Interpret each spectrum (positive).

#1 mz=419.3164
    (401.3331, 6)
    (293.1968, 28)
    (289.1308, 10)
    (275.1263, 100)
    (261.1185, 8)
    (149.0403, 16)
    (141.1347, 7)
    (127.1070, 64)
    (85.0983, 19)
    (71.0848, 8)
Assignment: Ion formula probably C26H43O4+. A better scan would help confirm this. Much of the strong signal is not assigned to this ion. Observed at 13.6 min.

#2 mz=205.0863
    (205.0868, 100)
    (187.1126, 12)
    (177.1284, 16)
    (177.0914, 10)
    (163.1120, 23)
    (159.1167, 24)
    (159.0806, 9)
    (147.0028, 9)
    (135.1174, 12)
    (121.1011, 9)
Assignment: Ion formula probably C12H13O3+. A better scan would help confirm this. Observed at 13.2 min.

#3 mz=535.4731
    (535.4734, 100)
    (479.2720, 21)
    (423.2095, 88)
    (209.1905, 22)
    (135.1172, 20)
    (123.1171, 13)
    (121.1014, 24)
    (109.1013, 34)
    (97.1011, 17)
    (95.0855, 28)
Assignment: Composition C34H63O4+; not identified further. Likely class: Glycerolipids. Observed at 13.3 min.
Peak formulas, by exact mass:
  95.0855 C7H11+
  97.1011 C7H13+
  109.1013 C8H13+
  121.1014 C9H13+
  123.1171 C9H15+
  135.1172 C10H15+
  209.1905 C14H25O+
  535.4734 C34H63O4+ precursor

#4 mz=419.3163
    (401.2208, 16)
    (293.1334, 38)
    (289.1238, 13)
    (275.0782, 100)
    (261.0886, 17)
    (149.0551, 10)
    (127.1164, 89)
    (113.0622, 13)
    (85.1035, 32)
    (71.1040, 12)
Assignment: Composition C26H43O4+; not identified further. A better scan would help confirm this. Much of the strong signal is not assigned to this ion. Observed at 13.2 min.

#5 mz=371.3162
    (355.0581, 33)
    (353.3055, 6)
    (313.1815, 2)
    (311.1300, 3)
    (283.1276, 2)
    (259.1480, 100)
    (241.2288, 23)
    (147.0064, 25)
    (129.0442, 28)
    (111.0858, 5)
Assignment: Composition C22H43O4+; not identified further. A better scan would help confirm this. Much of the strong signal is not assigned to this ion. Observed at 11.9 min.

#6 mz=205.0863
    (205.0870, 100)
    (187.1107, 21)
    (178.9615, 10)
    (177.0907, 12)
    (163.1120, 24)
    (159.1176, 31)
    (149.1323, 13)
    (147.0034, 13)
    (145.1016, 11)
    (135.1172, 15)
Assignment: Ion formula probably C12H13O3+. A better scan would help confirm this. Observed at 12.8 min.

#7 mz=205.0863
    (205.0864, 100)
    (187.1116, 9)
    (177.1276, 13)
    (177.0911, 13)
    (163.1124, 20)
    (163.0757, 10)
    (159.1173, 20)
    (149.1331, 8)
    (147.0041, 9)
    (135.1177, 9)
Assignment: Ion formula probably C12H13O3+. A better scan would help confirm this. Observed at 12.3 min.

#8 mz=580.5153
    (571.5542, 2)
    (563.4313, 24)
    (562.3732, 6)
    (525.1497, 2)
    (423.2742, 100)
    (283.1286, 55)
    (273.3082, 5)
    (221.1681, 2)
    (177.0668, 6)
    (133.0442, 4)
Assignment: Ion formula probably C32H70NO7+. A better scan would help confirm this. Much of the strong signal is not assigned to this ion. Observed at 13.3 min.

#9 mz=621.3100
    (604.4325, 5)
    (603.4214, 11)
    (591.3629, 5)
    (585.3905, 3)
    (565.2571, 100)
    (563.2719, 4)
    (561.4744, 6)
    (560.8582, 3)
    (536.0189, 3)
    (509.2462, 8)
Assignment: Ion formula probably C33H51O7P2+. A better scan would help confirm this. Observed at 13.0 min.

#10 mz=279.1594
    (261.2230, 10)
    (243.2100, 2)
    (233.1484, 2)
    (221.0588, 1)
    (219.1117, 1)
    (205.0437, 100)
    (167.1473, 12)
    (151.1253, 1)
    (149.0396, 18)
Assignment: Composition C16H23O4+; not identified further. A better scan would help confirm this. Much of the strong signal is not assigned to this ion. Observed at 12.1 min.

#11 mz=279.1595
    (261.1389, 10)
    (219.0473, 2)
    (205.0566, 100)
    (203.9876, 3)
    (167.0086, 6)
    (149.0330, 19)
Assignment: Composition C16H23O4+; not identified further. A better scan would help confirm this. Much of the strong signal is not assigned to this ion. Observed at 12.7 min.

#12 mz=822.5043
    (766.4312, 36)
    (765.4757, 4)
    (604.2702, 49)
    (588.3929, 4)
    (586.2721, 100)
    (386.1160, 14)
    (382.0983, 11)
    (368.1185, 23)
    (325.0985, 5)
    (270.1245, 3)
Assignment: Ion formula probably C48H69N3NaO7+. A better scan would help confirm this. Observed at 13.6 min.

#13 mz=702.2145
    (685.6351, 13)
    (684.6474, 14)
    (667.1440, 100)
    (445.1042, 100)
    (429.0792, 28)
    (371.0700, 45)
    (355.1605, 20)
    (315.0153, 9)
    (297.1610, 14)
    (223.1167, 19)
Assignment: Reads as siloxane background ion. A better scan would help confirm this. Observed at 11.9 min.

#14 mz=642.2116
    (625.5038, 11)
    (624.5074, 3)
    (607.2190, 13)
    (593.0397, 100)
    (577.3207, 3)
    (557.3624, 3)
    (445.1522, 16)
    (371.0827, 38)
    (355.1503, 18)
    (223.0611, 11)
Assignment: Reads as siloxane background ion. A better scan would help confirm this. Observed at 13.1 min.

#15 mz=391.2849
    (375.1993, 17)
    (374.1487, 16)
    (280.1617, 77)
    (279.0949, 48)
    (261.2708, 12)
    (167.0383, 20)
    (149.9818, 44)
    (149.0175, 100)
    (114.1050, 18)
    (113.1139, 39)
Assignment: Ion formula probably C24H39O4+. A better scan would help confirm this. Much of the strong signal is not assigned to this ion. Observed at 13.3 min.

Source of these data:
Source: Homo sapiens
Instrument: LTQ Velos ETD
Preparation in this study: Modified Folch (MPLEx) extraction of 200 µL CSF; lipids reconstituted in methanol, CSH C18 UPLC, Velos-ETD Orbitrap, positive mode, HCD and CID fragmentation.
Clinical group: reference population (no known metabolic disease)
Method: lipidomics LC-MS/MS positive mode
Material: cerebrospinal fluid
Study: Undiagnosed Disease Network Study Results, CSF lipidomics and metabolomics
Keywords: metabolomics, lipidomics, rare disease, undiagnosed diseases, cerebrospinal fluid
